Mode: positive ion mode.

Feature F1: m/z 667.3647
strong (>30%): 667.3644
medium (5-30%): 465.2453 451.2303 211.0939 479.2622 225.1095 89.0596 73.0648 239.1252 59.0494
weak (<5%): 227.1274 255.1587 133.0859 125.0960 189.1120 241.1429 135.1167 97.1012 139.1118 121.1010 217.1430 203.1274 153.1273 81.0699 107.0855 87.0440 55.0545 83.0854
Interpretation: Best ion formula, uncertain: C33H56NaO12+. Another ion of the same compound would help confirm this. Confidence 0.80. Retention 6.4 min.
Annotated peaks: 55.0545 C4H7+ | 59.0494 C3H7O+ | 73.0648 C4H9O+ | 81.0699 C6H9+ | 83.0854 C6H11+ | 87.0440 C4H7O2+ | 89.0596 C4H9O2+ | 97.1012 C7H13+ | 107.0855 C8H11+ | 121.1010 C9H13+ | 125.0960 C8H13O+ | 133.0859 C6H13O3+ | 135.1167 C10H15+ | 139.1118 C9H15O+ | 153.1273 C10H17O+ | 189.1120 C9H17O4+ | 203.1274 C10H19O4+ | 211.0939 C9H16NaO4+ | 217.1430 C11H21O4+ | 225.1095 C10H18NaO4+ | 227.1274 C12H19O4+ | 239.1252 C11H20NaO4+ | 241.1429 C13H21O4+ | 255.1587 C14H23O4+ | 451.2303 C22H36NaO8+ | 465.2453 C23H38NaO8+ | 667.3644 C33H56NaO12+ precursor

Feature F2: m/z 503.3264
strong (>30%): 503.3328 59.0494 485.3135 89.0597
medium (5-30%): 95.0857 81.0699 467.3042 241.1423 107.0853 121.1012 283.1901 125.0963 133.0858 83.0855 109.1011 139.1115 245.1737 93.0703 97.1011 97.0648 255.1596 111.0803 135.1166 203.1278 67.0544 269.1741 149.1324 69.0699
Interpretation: Mass differences fit 2 H2O to 467.3042. By mass alone: 149.1324 C11H17+, 139.1115 C9H15O+, 135.1166 C10H15+, 133.0858 C6H13O3+, 125.0963 C8H13O+, 121.1012 C9H13+, 111.0803 C7H11O+, 109.1011 C8H13+, 107.0853 C8H11+, 97.1011 C7H13+, 97.0648 C6H9O+, 95.0857 C7H11+, 93.0703 C7H9+, 89.0597 C4H9O2+, 83.0855 C6H11+, 81.0699 C6H9+, 69.0699 C5H9+, 67.0544 C5H7+, 59.0494 C3H7O+. Commonly read as 133.0858 (polyethylene glycol unit), 89.0597 (polyethylene glycol unit), though other structures fit. No formula scored well. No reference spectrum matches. Retention 6.1 min.

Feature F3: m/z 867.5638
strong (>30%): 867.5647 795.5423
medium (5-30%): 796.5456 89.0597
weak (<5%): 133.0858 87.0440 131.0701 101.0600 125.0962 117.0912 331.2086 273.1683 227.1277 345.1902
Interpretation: By mass alone: 133.0858 C6H13O3+, 131.0701 C6H11O3+, 89.0597 C4H9O2+, 87.0440 C4H7O2+. Commonly read as 89.0597 (polyethylene glycol unit), though other structures fit. No formula scored well. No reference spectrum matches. Retention 6.7 min.

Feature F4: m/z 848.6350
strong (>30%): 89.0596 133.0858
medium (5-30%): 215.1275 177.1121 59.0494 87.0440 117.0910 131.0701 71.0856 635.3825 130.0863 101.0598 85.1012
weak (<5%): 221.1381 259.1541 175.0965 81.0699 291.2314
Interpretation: By mass alone: 133.0858 C6H13O3+, 131.0701 C6H11O3+, 130.0863 C6H12NO2+, 117.0910 C6H13O2+, 101.0598 C5H9O2+, 89.0596 C4H9O2+, 87.0440 C4H7O2+, 85.1012 C6H13+, 71.0856 C5H11+, 59.0494 C3H7O+. Commonly read as 133.0858 (polyethylene glycol unit), 89.0596 (polyethylene glycol unit), though other structures fit. No formula scored well. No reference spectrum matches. Retention 7.8 min.

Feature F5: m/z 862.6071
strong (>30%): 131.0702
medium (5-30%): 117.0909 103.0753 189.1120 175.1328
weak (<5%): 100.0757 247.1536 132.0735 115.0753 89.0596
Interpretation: Best ion formula, uncertain: C42H88NO16+. Confidence 0.57. Retention 6.7 min.
Chance of each structure for C42H84O16 [M+NH4]+: CC(O)COC(C)COC(C)COC(C)COC(C)COC(C)COC(C)COC(C)COC(C)COC(C)COC(C)COC(C)COC(C)COC(C)C(=O)O (in silico) (0.08) | CC(O)COC(C)COC(C)COC(C)COC(C)COC(C)COC(C)COC(C)COC(C)COC(C)COC(C)COC(C)COC(C)COCCC(=O)O (0.05) | other (0.87)
Annotated peaks: 103.0753 C5H11O2+ | 117.0909 C6H13O2+ | 131.0702 C6H11O3+ | 175.1328 C9H19O3+ | 189.1120 C9H17O4+

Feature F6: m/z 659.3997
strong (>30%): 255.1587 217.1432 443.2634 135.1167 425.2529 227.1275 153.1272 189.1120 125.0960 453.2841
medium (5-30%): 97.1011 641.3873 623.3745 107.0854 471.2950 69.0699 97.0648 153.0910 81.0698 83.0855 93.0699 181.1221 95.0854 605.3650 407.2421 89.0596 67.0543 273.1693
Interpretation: Best ion formula, uncertain: C34H59O12+. Retention 6.6 min.
Annotated peaks: 67.0543 C5H7+ | 69.0699 C5H9+ | 81.0698 C6H9+ | 83.0855 C6H11+ | 89.0596 C4H9O2+ | 93.0699 C7H9+ | 95.0854 C7H11+ | 97.0648 C6H9O+ | 97.1011 C7H13+ | 107.0854 C8H11+ | 125.0960 C8H13O+ | 135.1167 C10H15+ | 153.0910 C9H13O2+ | 153.1272 C10H17O+ | 181.1221 C11H17O2+ | 189.1120 C9H17O4+ | 217.1432 C11H21O4+ | 227.1275 C12H19O4+ | 255.1587 C14H23O4+ | 273.1693 C14H25O5+ | 407.2421 C23H35O6+ | 425.2529 C23H37O7+ | 443.2634 C23H39O8+ | 453.2841 C25H41O7+ | 471.2950 C25H43O8+ | 641.3873 C34H57O11+ (loss of H2O)

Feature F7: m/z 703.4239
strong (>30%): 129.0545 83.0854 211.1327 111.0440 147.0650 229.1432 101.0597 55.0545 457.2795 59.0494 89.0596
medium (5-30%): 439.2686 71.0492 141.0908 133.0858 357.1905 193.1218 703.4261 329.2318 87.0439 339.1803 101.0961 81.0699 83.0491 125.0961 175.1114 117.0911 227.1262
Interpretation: Best ion formula, uncertain: C36H63O13+. Another ion of the same compound would help confirm this. Confidence 0.68. Retention 6.6 min.
Annotated peaks: 55.0545 C4H7+ | 59.0494 C3H7O+ | 71.0492 C4H7O+ | 81.0699 C6H9+ | 83.0491 C5H7O+ | 83.0854 C6H11+ | 87.0439 C4H7O2+ | 89.0596 C4H9O2+ | 101.0597 C5H9O2+ | 101.0961 C6H13O+ | 111.0440 C6H7O2+ | 117.0911 C6H13O2+ | 125.0961 C8H13O+ | 129.0545 C6H9O3+ | 133.0858 C6H13O3+ | 141.0908 C8H13O2+ | 147.0650 C6H11O4+ | 175.1114 C12H15O+ | 193.1218 C12H17O2+ | 211.1327 C12H19O3+ | 229.1432 C12H21O4+ | 329.2318 C18H33O5+ | 339.1803 C18H27O6+ | 357.1905 C18H29O7+ | 439.2686 C24H39O7+ | 457.2795 C24H41O8+ | 703.4261 C36H63O13+ precursor

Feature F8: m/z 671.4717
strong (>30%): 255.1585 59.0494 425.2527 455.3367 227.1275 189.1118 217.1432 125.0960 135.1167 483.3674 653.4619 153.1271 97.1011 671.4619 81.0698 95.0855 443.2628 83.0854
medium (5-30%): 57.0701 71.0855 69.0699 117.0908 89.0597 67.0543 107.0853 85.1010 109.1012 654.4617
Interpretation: Best ion formula, uncertain: C37H67O10+. Retention 8.9 min.
Annotated peaks: 57.0701 C4H9+ | 59.0494 C3H7O+ | 67.0543 C5H7+ | 69.0699 C5H9+ | 71.0855 C5H11+ | 81.0698 C6H9+ | 83.0854 C6H11+ | 85.1010 C6H13+ | 95.0855 C7H11+ | 97.1011 C7H13+ | 107.0853 C8H11+ | 109.1012 C8H13+ | 117.0908 C6H13O2+ | 125.0960 C8H13O+ | 135.1167 C10H15+ | 153.1271 C10H17O+ | 189.1118 C9H17O4+ | 217.1432 C11H21O4+ | 227.1275 C12H19O4+ | 255.1585 C14H23O4+ | 425.2527 C23H37O7+ | 443.2628 C23H39O8+ | 455.3367 C26H47O6+ | 483.3674 C28H51O6+ | 653.4619 C37H65O9+ (loss of H2O)

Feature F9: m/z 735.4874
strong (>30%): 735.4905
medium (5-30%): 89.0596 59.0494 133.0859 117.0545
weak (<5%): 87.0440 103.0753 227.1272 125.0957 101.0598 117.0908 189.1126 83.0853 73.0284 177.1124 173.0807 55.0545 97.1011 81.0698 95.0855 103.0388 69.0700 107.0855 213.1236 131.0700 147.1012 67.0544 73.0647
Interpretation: Ranked ion formulas (unconfirmed): C38H71O13+ 0.58. If right, neutral C38H70O13, [M+H]+. If C38H71O13+: fragments: 227.1272 C12H19O4+, 189.1126 C9H17O4+, 177.1124 C8H17O4+, 173.0807 C8H13O4+, 147.1012 C7H15O3+, 133.0859 C6H13O3+, 131.0700 C6H11O3+, 125.0957 C8H13O+, 117.0908 C6H13O2+, 117.0545 C5H9O3+, 107.0855 C8H11+, 103.0753 C5H11O2+, 103.0388 C4H7O3+, 101.0598 C5H9O2+, 97.1011 C7H13+, 95.0855 C7H11+, 89.0596 C4H9O2+, 87.0440 C4H7O2+, 83.0853 C6H11+, 81.0698 C6H9+, 73.0647 C4H9O+, 73.0284 C3H5O2+, 69.0700 C5H9+, 67.0544 C5H7+, 59.0494 C3H7O+, 55.0545 C4H7+. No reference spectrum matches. Retention 6.4 min.

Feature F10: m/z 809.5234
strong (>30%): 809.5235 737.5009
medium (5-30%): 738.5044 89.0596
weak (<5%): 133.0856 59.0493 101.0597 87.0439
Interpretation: By mass alone: 133.0856 C6H13O3+, 101.0597 C5H9O2+, 89.0596 C4H9O2+, 59.0493 C3H7O+. Commonly read as 89.0596 (polyethylene glycol unit), though other structures fit. No formula scored well. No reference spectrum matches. Retention 6.4 min.

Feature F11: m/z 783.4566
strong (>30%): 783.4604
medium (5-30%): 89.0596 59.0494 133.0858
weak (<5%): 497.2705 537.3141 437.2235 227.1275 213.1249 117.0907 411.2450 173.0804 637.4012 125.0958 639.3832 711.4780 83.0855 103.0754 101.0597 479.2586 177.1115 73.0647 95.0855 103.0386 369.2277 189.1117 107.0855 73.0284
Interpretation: By mass alone: 133.0858 C6H13O3+, 125.0958 C8H13O+, 117.0907 C6H13O2+, 107.0855 C8H11+, 103.0754 C5H11O2+, 103.0386 C4H7O3+, 101.0597 C5H9O2+, 95.0855 C7H11+, 89.0596 C4H9O2+, 83.0855 C6H11+, 73.0647 C4H9O+, 73.0284 C3H5O2+, 59.0494 C3H7O+. Commonly read as 133.0858 (polyethylene glycol unit), 89.0596 (polyethylene glycol unit), though other structures fit. No formula scored well. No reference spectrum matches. Retention 6.3 min.

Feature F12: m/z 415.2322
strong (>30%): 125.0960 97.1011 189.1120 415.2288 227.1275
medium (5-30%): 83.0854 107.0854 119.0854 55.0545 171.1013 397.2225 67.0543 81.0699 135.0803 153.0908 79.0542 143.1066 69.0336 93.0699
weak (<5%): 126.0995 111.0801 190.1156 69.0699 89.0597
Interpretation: Ranked ion formulas (unconfirmed): C21H35O8+ 0.87. If C21H35O8+: fragments: 397.2225 C21H33O7+, 227.1275 C12H19O4+, 189.1120 C9H17O4+, 171.1013 C9H15O3+, 153.0908 C9H13O2+, 143.1066 C8H15O2+, 135.0803 C9H11O+, 125.0960 C8H13O+, 119.0854 C9H11+, 111.0801 C7H11O+, 107.0854 C8H11+, 97.1011 C7H13+, 93.0699 C7H9+, 83.0854 C6H11+, 81.0699 C6H9+, 79.0542 C6H7+, 69.0336 C4H5O+, 67.0543 C5H7+, 55.0545 C4H7+. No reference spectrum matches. Retention 6.2 min.

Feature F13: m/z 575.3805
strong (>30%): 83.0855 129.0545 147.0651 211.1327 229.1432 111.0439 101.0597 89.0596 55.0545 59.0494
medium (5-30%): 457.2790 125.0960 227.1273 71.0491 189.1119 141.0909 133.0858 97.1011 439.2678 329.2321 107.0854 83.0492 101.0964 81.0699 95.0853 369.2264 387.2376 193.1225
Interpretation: By mass alone: 147.0651 C6H11O4+, 141.0909 C8H13O2+, 133.0858 C6H13O3+, 129.0545 C6H9O3+, 125.0960 C8H13O+, 111.0439 C6H7O2+, 107.0854 C8H11+, 101.0964 C6H13O+, 101.0597 C5H9O2+, 97.1011 C7H13+, 95.0853 C7H11+, 89.0596 C4H9O2+, 83.0855 C6H11+, 83.0492 C5H7O+, 81.0699 C6H9+, 71.0491 C4H7O+, 59.0494 C3H7O+, 55.0545 C4H7+. Commonly read as 133.0858 (polyethylene glycol unit), 89.0596 (polyethylene glycol unit), though other structures fit. Ranked ion formulas (unconfirmed): C30H55O10+ 0.08. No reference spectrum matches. Retention 6.2 min.

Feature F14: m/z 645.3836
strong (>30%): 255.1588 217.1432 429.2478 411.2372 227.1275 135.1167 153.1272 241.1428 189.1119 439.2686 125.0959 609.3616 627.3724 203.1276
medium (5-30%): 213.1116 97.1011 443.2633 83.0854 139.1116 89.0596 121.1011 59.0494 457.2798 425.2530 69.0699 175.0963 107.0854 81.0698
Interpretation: Best ion formula, uncertain: C33H57O12+. Confidence 0.83. Retention 6.4 min.
Annotated peaks: 59.0494 C3H7O+ | 69.0699 C5H9+ | 81.0698 C6H9+ | 83.0854 C6H11+ | 89.0596 C4H9O2+ | 97.1011 C7H13+ | 107.0854 C8H11+ | 121.1011 C9H13+ | 125.0959 C8H13O+ | 135.1167 C10H15+ | 139.1116 C9H15O+ | 153.1272 C10H17O+ | 175.0963 C8H15O4+ | 189.1119 C9H17O4+ | 203.1276 C10H19O4+ | 213.1116 C11H17O4+ | 217.1432 C11H21O4+ | 227.1275 C12H19O4+ | 241.1428 C13H21O4+ | 255.1588 C14H23O4+ | 411.2372 C22H35O7+ | 425.2530 C23H37O7+ | 429.2478 C22H37O8+ | 439.2686 C24H39O7+ | 443.2633 C23H39O8+ | 457.2798 C24H41O8+ | 609.3616 C33H53O10+ (loss of 2 H2O) | 627.3724 C33H55O11+ (loss of H2O)

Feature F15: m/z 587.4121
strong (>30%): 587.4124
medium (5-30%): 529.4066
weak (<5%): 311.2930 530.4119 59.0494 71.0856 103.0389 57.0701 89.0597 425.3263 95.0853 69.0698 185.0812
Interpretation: [M+Na]+ of C30H60O9; a weak lead is CCCCCCCCCCCCCCCCOCCOCCOCCOCCOCCOCCOCC(=O)O or something close to it. Class: Carboxylic acids and derivatives. Another ion of the same compound would help confirm this. Confidence 0.58. Retention 8.7 min.
Annotated peaks: 57.0701 C4H9+ | 59.0494 C3H7O+ | 69.0698 C5H9+ | 71.0856 C5H11+ | 89.0597 C4H9O2+ | 95.0853 C7H11+ | 103.0389 C4H7O3+ | 185.0812 C9H13O4+ | 311.2930 C20H39O2+ | 529.4066 C28H58NaO7+ (loss of C2H2O2) | 587.4124 C30H60NaO9+ precursor

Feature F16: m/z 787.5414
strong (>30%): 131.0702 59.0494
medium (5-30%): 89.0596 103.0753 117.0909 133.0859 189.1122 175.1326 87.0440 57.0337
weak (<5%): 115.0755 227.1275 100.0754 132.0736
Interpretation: By mass alone: 133.0859 C6H13O3+, 131.0702 C6H11O3+, 117.0909 C6H13O2+, 103.0753 C5H11O2+, 89.0596 C4H9O2+, 87.0440 C4H7O2+, 59.0494 C3H7O+, 57.0337 C3H5O+. Commonly read as 89.0596 (polyethylene glycol unit), though other structures fit. No formula scored well. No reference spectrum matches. Retention 6.4 min.

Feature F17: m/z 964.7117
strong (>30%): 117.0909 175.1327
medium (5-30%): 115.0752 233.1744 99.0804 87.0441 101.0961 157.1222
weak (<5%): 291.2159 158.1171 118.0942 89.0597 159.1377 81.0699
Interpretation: [M+NH4]+ of C48H98O17, probably CC(O)COC(C)COC(C)COC(C)COC(C)COC(C)COC(C)COC(C)COC(C)COC(C)COC(C)COC(C)COC(C)COC(C)COC(C)COC(C)CO. Class: Organooxygen compounds. Confidence 0.75. Retention 7.3 min.
Chance of each structure for C48H98O17 [M+NH4]+: CC(O)COC(C)COC(C)COC(C)COC(C)COC(C)COC(C)COC(C)COC(C)COC(C)COC(C)COC(C)COC(C)COC(C)COC(C)COC(C)CO (0.75) | other (0.25)
Annotated peaks: 87.0441 C4H7O2+ | 99.0804 C6H11O+ | 101.0961 C6H13O+ | 115.0752 C6H11O2+ | 117.0909 C6H13O2+ | 157.1222 C9H17O2+ | 175.1327 C9H19O3+ | 233.1744 C12H25O4+

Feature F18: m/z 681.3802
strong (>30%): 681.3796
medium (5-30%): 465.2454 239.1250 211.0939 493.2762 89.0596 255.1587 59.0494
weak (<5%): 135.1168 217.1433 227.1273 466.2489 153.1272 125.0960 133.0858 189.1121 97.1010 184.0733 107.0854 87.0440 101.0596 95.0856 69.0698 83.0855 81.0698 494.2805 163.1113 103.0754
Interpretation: Best ion formula, uncertain: C34H58NaO12+. Another ion of the same compound would help confirm this. Confidence 0.67. Retention 6.6 min.
Annotated peaks: 59.0494 C3H7O+ | 69.0698 C5H9+ | 81.0698 C6H9+ | 83.0855 C6H11+ | 87.0440 C4H7O2+ | 89.0596 C4H9O2+ | 95.0856 C7H11+ | 97.1010 C7H13+ | 101.0596 C5H9O2+ | 103.0754 C5H11O2+ | 107.0854 C8H11+ | 125.0960 C8H13O+ | 133.0858 C6H13O3+ | 135.1168 C10H15+ | 153.1272 C10H17O+ | 163.1113 C11H15O+ | 189.1121 C9H17O4+ | 211.0939 C9H16NaO4+ | 217.1433 C11H21O4+ | 227.1273 C12H19O4+ | 239.1250 C11H20NaO4+ | 255.1587 C14H23O4+ | 465.2454 C23H38NaO8+ | 493.2762 C25H42NaO8+ | 681.3796 C34H58NaO12+ precursor

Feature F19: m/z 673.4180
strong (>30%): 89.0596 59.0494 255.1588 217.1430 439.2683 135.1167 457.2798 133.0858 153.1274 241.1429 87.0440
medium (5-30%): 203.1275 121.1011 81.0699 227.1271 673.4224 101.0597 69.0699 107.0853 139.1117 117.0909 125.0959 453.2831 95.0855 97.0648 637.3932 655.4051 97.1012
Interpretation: By mass alone: 153.1274 C10H17O+, 139.1117 C9H15O+, 135.1167 C10H15+, 133.0858 C6H13O3+, 125.0959 C8H13O+, 121.1011 C9H13+, 117.0909 C6H13O2+, 107.0853 C8H11+, 101.0597 C5H9O2+, 97.1012 C7H13+, 97.0648 C6H9O+, 95.0855 C7H11+, 89.0596 C4H9O2+, 87.0440 C4H7O2+, 81.0699 C6H9+, 69.0699 C5H9+, 59.0494 C3H7O+. Commonly read as 133.0858 (polyethylene glycol unit), 89.0596 (polyethylene glycol unit), though other structures fit. Ranked ion formulas (unconfirmed): C34H62N2O9P+ 0.24. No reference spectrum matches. Retention 6.8 min.

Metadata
Source given for the study: built environment
Acquired on: Q Exactive
Material: leather surface swab
Extract: 50% ethanol
Method: C18 positive ESI Q Exactive Plus
Surface location: couch_Rarmrest
Setting: research building
Title: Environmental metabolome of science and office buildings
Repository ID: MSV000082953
